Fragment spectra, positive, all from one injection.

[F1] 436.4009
strong (>30%): 75.0438 [C3H7O2+] 83.0858 [C6H11+] 85.1000 [C6H13+] 86.0953 87.0436 [C4H7O2+] 97.1030 [C7H13+] 113.0022 146.1076 309.3195 419.3753 [C24H51O5+ (loss of NH3)]
medium (5-30%): 83.0477 105.9394 120.0812 123.0468 141.0465 266.2823 417.3655 436.4008 [C24H54NO5+ (precursor)]
ID: Best ion formula, uncertain: C24H54NO5+. Another ion of the same compound would help confirm this. (p = 0.88). RT = 4.2 min

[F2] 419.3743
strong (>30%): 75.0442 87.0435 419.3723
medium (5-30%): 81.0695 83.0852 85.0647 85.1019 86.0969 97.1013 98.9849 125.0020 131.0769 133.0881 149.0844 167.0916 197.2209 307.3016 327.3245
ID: Fragments with one fitting formula: 97.1013 C7H13+, 87.0435 C4H7O2+, 86.0969 C5H12N+, 85.1019 C6H13+, 83.0852 C6H11+, 75.0442 C3H7O2+. RT = 4.1 min

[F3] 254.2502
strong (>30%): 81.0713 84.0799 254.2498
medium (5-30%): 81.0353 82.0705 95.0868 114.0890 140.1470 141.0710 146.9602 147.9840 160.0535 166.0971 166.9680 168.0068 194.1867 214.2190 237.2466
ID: Fragments with one fitting formula: 95.0868 C7H11+, 81.0713 C6H9+. RT = 4.1 min

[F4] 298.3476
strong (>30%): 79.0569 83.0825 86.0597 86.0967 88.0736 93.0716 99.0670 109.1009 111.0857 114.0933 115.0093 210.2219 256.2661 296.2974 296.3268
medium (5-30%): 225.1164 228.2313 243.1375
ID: Best ion formula, uncertain: C20H44N+. RT = 4.2 min

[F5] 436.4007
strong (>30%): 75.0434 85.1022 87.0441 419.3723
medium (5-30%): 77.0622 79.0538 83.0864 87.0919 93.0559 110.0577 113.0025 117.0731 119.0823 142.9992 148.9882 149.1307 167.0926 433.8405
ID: The ion is C24H54NO5+. Another ion of the same compound would help confirm this. RT = 4.1 min

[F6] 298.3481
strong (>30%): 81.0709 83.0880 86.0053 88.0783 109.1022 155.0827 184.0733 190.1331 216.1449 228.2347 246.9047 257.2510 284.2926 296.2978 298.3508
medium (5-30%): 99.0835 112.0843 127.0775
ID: Fragments with one fitting formula: 81.0709 C6H9+. RT = 4.1 min

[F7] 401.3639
strong (>30%): 81.0699 [C6H9+] 109.1014 [C8H13+]
medium (5-30%): 79.0547 [C6H7+] 95.0853 [C7H11+] 107.0852 [C8H11+] 110.1043 383.3531 [C24H47O3+ (loss of H2O)]
weak (<5%): 85.1007 [C6H13+] 91.0568 94.0785 184.0716 239.2413 365.3416 366.3450
ID: Ion C24H49O4+, likely [M+H]+ of C24H48O4; structure open. (p = 0.73). RT = 4.2 min

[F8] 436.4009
strong (>30%): 75.0460 81.0699 [C6H9+] 83.0849 [C6H11+] 87.0445 [C4H7O2+] 95.0862 [C7H11+] 97.1015 [C7H13+] 120.0814 127.0733 131.0044 188.1899 419.3737 [C24H51O5+ (loss of NH3)] 420.3507
medium (5-30%): 100.0744 103.0557 [C8H7+] 109.1008 [C8H13+] 119.0721 [C5H11O3+] 125.0014 401.3603 [C24H49O4+ (loss of H2O + NH3)]
ID: Best ion formula, uncertain: C24H54NO5+. Another ion of the same compound would help confirm this. (p = 0.88). RT = 4.1 min

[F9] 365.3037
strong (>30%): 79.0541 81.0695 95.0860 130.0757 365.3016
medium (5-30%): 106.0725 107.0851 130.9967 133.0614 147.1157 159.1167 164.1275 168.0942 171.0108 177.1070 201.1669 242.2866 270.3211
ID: Fragments with one fitting formula: 164.1275 C7H18NO3+, 95.0860 C7H11+. RT = 4.0 min

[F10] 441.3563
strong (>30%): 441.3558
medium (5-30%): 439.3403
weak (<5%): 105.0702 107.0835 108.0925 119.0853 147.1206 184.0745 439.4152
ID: The ion is C24H50NaO5+. Another ion of the same compound would help confirm this. RT = 4.1 min

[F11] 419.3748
strong (>30%): 75.0443 [C3H7O2+] 85.0994 87.0443 [C4H7O2+] 419.3765 [C24H51O5+ (precursor)]
medium (5-30%): 76.0478 83.0478 [C5H7O+] 83.0851 [C6H11+] 93.0561 [C3H9O3+] 95.0845 [C7H11+] 97.1018 [C7H13+] 99.0793 [C6H11O+] 131.0704 [C6H11O3+] 149.0839 155.0090 167.0929 [C6H15O5+] 309.3188 [C21H41O+ (loss of C3H10O4)] 327.3282 [C21H43O2+ (loss of C3H8O3)] 417.3559
ID: Tentatively 3-(2-hydroxy-3-octadecoxypropoxy)propane-1,2-diol, CCCCCCCCCCCCCCCCCCOCC(O)COCC(O)CO or a related isomer (C24H50O5, [M+H]+). A better scan would help confirm this. (p = 0.51). RT = 4.1 min.
Ranked candidates for C24H50O5 [M+H]+: 3-(2-hydroxy-3-octadecoxypropoxy)propane-1,2-diol, CCCCCCCCCCCCCCCCCCOCC(O)COCC(O)CO 0.17; CC(C)CCCCCCCCCCCCCCCOCC(O)COCC(O)CO 0.06; something else 0.77

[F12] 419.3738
strong (>30%): 75.0433 [C3H7O2+] 85.1006 [C6H13+] 87.0430 [C4H7O2+] 97.1007 [C7H13+] 419.3718
medium (5-30%): 83.0846 [C6H11+] 85.0629 124.9946 127.0719 131.0689 133.0992 149.0809 [C6H13O4+] 167.0902 [C6H15O5+] 245.7378 246.2363 253.2886 [C18H37+ (loss of C6H14O5)] 401.3233 417.3658
ID: Tentatively 3-(2-hydroxy-3-octadecoxypropoxy)propane-1,2-diol, CCCCCCCCCCCCCCCCCCOCC(O)COCC(O)CO or a related isomer (C24H50O5, [M+H]+). Likely class: Glycerolipids. A better scan would help confirm this. (p = 0.51). RT = 4.0 min.
Ranked candidates for C24H50O5 [M+H]+: 3-(2-hydroxy-3-octadecoxypropoxy)propane-1,2-diol, CCCCCCCCCCCCCCCCCCOCC(O)COCC(O)CO 0.17; CC(C)CCCCCCCCCCCCCCCOCC(O)COCC(O)CO 0.06; something else 0.77

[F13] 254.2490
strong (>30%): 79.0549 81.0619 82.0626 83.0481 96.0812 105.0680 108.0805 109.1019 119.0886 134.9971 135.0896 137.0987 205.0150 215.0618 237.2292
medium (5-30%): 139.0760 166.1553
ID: Fragments with one fitting formula: 109.1019 C8H13+, 96.0812 C6H10N+. RT = 4.2 min

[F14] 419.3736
strong (>30%): 75.0440 [C3H7O2+]
medium (5-30%): 79.0525 81.0697 [C6H9+] 83.0473 83.0842 [C6H11+] 85.1003 [C6H13+] 87.0433 [C4H7O2+] 93.0551 [C3H9O3+] 95.0835 131.0692 [C6H11O3+] 149.0790 167.0925 [C6H15O5+] 327.3262 [C21H43O2+ (loss of C3H8O3)] 419.3795 [C24H51O5+ (precursor)]
weak (<5%): 101.0626 133.0871 401.3617 417.3608
ID: Tentatively 3-(2-hydroxy-3-octadecoxypropoxy)propane-1,2-diol, CCCCCCCCCCCCCCCCCCOCC(O)COCC(O)CO or a related isomer (C24H50O5, [M+H]+). Likely class: Glycerolipids. (p = 0.51). RT = 4.1 min.
Ranked candidates for C24H50O5 [M+H]+: 3-(2-hydroxy-3-octadecoxypropoxy)propane-1,2-diol, CCCCCCCCCCCCCCCCCCOCC(O)COCC(O)CO 0.18; CC(C)CCCCCCCCCCCCCCCOCC(O)COCC(O)CO 0.07; something else 0.75

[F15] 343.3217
strong (>30%): 75.0425 83.0854 [C6H11+] 95.0848 [C7H11+] 97.1015 [C7H13+]
medium (5-30%): 76.0722 81.0694 [C6H9+] 84.0878 93.0534 [C3H9O3+] 123.1126 129.0707 133.0712 133.1058 140.0122 156.0496 178.0478 193.0752 207.1223 285.1591
ID: Tentatively the lipid MG O-18:1 (C21H42O3, [M+H]+). (p = 0.56). RT = 4.0 min

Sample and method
Organism: Mus musculus
Mass spectrometer: maXis
Preparation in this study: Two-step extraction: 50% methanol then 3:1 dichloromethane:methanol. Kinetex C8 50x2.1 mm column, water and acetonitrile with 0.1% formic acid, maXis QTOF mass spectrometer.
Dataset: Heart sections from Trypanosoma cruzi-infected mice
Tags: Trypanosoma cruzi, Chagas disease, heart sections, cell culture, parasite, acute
